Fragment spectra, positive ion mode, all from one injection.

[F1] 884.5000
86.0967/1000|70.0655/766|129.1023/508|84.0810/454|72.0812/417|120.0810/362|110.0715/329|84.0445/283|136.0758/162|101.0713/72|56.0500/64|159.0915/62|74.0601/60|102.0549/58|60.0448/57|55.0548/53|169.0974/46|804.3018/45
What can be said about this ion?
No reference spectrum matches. No formula scored well. Low-mass fragments fit 159.0915 C10H11N2+, 136.0758 C8H10NO+, 129.1023 C6H13N2O+, 120.0810 C8H10N+, 110.0715 C5H8N3+, 102.0549 C4H8NO2+, 101.0713 C4H9N2O+, 86.0967 C5H12N+, 84.0810 C5H10N+, 84.0445 C4H6NO+, 74.0601 C3H8NO+, 72.0812 C4H10N+, 70.0655 C4H8N+, 60.0448 C2H6NO+, 56.0500 C3H6N+, 55.0548 C4H7+. Commonly read as 136.0758 (tyrosine immonium), 120.0810 (phenylalanine immonium), 110.0715 (histidine immonium), though other structures fit. Retention time: 287 s.

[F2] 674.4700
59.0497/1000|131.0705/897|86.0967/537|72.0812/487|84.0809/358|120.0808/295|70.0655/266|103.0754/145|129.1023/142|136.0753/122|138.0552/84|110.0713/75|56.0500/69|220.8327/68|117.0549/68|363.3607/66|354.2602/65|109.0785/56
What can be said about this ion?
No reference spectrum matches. No formula scored well. Low-mass fragments fit 138.0552 C7H8NO2+, 131.0705 C6H11O3+, 129.1023 C6H13N2O+, 120.0808 C8H10N+, 117.0549 C5H9O3+, 110.0713 C5H8N3+, 103.0754 C5H11O2+, 86.0967 C5H12N+, 84.0809 C5H10N+, 72.0812 C4H10N+, 70.0655 C4H8N+, 59.0497 C3H7O+, 56.0500 C3H6N+. Commonly read as 120.0808 (phenylalanine immonium), 86.0967 (leucine or isoleucine immonium), 84.0809 (lysine or pipecolate immonium), though other structures fit. Retention time: 314 s.

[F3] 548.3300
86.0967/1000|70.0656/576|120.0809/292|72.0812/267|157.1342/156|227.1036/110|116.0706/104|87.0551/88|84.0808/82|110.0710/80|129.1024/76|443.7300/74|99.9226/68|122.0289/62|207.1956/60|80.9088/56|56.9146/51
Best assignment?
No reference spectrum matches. No formula scored well. Low-mass fragments fit 157.1342 C8H17N2O+, 129.1024 C6H13N2O+, 120.0809 C8H10N+, 116.0706 C5H10NO2+, 110.0710 C5H8N3+, 87.0551 C3H7N2O+, 86.0967 C5H12N+, 84.0808 C5H10N+, 72.0812 C4H10N+, 70.0656 C4H8N+. Commonly read as 120.0809 (phenylalanine immonium), 86.0967 (leucine or isoleucine immonium), 70.0656 (proline immonium), though other structures fit. Retention time: 226 s.

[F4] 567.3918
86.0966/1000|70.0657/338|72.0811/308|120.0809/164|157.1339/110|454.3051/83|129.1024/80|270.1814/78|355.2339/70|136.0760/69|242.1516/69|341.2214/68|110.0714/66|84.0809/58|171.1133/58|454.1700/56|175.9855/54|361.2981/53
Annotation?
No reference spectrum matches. No formula scored well. Low-mass fragments fit 171.1133 C8H15N2O2+, 157.1339 C8H17N2O+, 136.0760 C8H10NO+, 129.1024 C6H13N2O+, 120.0809 C8H10N+, 110.0714 C5H8N3+, 86.0966 C5H12N+, 84.0809 C5H10N+, 72.0811 C4H10N+, 70.0657 C4H8N+. Commonly read as 120.0809 (phenylalanine immonium), 86.0966 (leucine or isoleucine immonium), 70.0657 (proline immonium), though other structures fit. Retention time: 225 s.

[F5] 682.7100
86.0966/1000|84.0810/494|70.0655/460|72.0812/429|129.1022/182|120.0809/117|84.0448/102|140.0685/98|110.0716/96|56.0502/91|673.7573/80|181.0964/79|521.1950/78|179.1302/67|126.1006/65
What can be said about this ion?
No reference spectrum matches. Ranked ion formulas (unconfirmed): C44H92NO3+ (score 0.31, explains 66%). Low-mass fragments fit 129.1022 C6H13N2O+, 120.0809 C8H10N+, 110.0716 C5H8N3+, 86.0966 C5H12N+, 84.0810 C5H10N+, 84.0448 C4H6NO+, 72.0812 C4H10N+, 70.0655 C4H8N+, 56.0502 C3H6N+. Commonly read as 86.0966 (leucine or isoleucine immonium), 84.0810 (lysine or pipecolate immonium), 70.0655 (proline immonium), though other structures fit. Retention time: 258 s.

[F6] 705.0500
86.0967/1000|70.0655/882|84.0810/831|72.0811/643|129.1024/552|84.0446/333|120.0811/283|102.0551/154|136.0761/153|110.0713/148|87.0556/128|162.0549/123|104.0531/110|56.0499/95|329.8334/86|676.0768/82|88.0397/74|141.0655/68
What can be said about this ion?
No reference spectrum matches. No formula scored well. Low-mass fragments fit 141.0655 C6H9N2O2+, 136.0761 C8H10NO+, 129.1024 C6H13N2O+, 120.0811 C8H10N+, 110.0713 C5H8N3+, 102.0551 C4H8NO2+, 88.0397 C3H6NO2+, 87.0556 C3H7N2O+, 86.0967 C5H12N+, 84.0810 C5H10N+, 84.0446 C4H6NO+, 72.0811 C4H10N+, 70.0655 C4H8N+, 56.0499 C3H6N+. Commonly read as 136.0761 (tyrosine immonium), 120.0811 (phenylalanine immonium), 86.0967 (leucine or isoleucine immonium), though other structures fit. Retention time: 255 s.

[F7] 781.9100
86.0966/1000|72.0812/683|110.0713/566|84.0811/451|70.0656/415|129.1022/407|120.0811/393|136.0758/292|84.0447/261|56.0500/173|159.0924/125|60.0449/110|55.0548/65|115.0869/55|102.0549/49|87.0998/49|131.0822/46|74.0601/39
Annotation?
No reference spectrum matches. No formula scored well. Low-mass fragments fit 159.0924 C10H11N2+, 136.0758 C8H10NO+, 129.1022 C6H13N2O+, 120.0811 C8H10N+, 115.0869 C5H11N2O+, 110.0713 C5H8N3+, 86.0966 C5H12N+, 84.0811 C5H10N+, 84.0447 C4H6NO+, 72.0812 C4H10N+, 70.0656 C4H8N+, 60.0449 C2H6NO+, 56.0500 C3H6N+, 55.0548 C4H7+. Commonly read as 136.0758 (tyrosine immonium), 120.0811 (phenylalanine immonium), 110.0713 (histidine immonium), though other structures fit. Retention time: 300 s.

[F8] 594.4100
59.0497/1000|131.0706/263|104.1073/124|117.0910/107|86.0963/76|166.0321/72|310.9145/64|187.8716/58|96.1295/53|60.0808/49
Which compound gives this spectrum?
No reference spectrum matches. No formula scored well. Low-mass fragments fit 131.0706 C6H11O3+, 117.0910 C6H13O2+, 104.1073 C5H14NO+, 86.0963 C5H12N+, 59.0497 C3H7O+. Retention time: 376 s.

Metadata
Sample origin: Mus musculus
Mass spectrometer: Q Exactive
Study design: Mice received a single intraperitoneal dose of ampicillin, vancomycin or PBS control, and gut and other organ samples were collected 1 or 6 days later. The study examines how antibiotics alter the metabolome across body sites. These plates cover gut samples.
Material: caecum
Extract: methanol-water (1:1)
Method: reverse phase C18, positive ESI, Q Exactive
Title: ABX 3D Mouse Plates 1-16
MassIVE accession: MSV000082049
